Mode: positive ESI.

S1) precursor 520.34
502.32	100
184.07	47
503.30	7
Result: Ion formula probably C26H51NO7P+. This spectrum alone may not be enough to confirm it. Elutes at 10.6 min. CE 35.

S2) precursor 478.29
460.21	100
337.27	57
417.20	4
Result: Ion formula probably C23H45NO7P+. This spectrum alone may not be enough to confirm it. Elutes at 10.6 min. CE 35.

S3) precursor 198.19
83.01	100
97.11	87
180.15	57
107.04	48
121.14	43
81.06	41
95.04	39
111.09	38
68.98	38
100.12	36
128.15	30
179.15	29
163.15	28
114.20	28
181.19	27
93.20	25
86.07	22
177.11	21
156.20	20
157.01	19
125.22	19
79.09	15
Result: Ion formula probably C12H24NO+. This spectrum alone may not be enough to confirm it. Elutes at 10.6 min. CE 35.

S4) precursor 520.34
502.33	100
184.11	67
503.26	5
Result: Ion formula probably C26H51NO7P+. This spectrum alone may not be enough to confirm it. Elutes at 10.6 min. CE 35.

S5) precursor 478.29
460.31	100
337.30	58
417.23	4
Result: Ion formula probably C23H45NO7P+. This spectrum alone may not be enough to confirm it. Elutes at 10.6 min. CE 35.

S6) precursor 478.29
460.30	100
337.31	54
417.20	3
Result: Ion formula probably C23H45NO7P+. This spectrum alone may not be enough to confirm it. Elutes at 10.7 min. CE 35.

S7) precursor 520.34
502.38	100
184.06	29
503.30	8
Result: Ion formula probably C26H51NO7P+. This spectrum alone may not be enough to confirm it. Elutes at 10.7 min. CE 35.

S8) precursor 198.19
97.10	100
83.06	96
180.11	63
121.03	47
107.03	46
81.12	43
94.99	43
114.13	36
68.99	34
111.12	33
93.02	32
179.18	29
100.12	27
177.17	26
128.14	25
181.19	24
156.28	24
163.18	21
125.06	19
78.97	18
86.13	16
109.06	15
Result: Ion formula probably C12H24NO+. This spectrum alone may not be enough to confirm it. Elutes at 10.6 min. CE 35.

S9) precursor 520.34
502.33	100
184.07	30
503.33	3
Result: Ion formula probably C26H51NO7P+. This spectrum alone may not be enough to confirm it. Confidence 0.79. Elutes at 10.7 min. CE 35.

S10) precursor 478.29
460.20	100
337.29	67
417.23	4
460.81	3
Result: Ion formula probably C23H45NO7P+. This spectrum alone may not be enough to confirm it. Elutes at 10.6 min. CE 35.

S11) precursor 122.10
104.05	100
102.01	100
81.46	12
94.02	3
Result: Ion formula probably C8H12N+. This spectrum alone may not be enough to confirm it. Elutes at 10.6 min. CE 35.

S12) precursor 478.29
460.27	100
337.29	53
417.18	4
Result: Ion formula probably C23H45NO7P+. This spectrum alone may not be enough to confirm it. Elutes at 10.6 min. CE 35.

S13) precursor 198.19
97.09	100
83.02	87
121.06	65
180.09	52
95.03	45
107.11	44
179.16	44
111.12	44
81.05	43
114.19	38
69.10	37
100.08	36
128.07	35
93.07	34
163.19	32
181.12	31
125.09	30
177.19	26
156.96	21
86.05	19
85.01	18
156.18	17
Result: Ion formula probably C12H24NO+. This spectrum alone may not be enough to confirm it. Elutes at 10.6 min. CE 35.

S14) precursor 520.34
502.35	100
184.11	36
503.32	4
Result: Ion formula probably C26H51NO7P+. This spectrum alone may not be enough to confirm it. Elutes at 10.6 min. CE 35.

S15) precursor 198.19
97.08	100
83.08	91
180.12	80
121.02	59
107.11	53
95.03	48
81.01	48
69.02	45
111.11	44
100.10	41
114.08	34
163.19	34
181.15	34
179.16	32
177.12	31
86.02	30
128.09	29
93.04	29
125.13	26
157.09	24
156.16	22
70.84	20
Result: Ion formula probably C12H24NO+. This spectrum alone may not be enough to confirm it. Elutes at 10.6 min. CE 35.

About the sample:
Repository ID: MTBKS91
